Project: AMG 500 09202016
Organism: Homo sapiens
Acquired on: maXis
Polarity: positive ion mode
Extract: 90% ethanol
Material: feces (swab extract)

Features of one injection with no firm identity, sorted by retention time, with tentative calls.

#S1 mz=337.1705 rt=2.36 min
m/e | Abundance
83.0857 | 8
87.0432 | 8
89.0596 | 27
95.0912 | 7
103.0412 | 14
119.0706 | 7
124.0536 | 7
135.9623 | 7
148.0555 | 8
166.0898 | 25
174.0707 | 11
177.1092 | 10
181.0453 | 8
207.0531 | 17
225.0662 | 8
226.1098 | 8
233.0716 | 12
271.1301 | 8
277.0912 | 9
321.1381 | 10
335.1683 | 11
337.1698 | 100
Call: Fragments with one fitting formula: 119.0706 C5H11O3+, 89.0596 C4H9O2+, 83.0857 C6H11+. Possible markers: 89.0596 (polyethylene glycol unit).

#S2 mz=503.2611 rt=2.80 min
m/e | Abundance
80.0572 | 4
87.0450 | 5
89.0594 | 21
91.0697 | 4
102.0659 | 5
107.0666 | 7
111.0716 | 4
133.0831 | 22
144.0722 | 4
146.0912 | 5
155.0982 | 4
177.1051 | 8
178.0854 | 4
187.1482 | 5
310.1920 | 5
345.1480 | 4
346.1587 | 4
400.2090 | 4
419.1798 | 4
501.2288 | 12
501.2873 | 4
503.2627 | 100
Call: Tentative composition C26H40NaO8+. Another ion of the same compound would help confirm this.

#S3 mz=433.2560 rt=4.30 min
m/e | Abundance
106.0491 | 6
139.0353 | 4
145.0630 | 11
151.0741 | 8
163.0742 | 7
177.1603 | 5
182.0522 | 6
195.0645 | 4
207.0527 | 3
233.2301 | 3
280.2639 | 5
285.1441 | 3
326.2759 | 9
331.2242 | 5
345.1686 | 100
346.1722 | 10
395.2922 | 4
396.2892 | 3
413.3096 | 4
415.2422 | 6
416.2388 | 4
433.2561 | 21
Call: Tentative composition C23H38NaO6+.
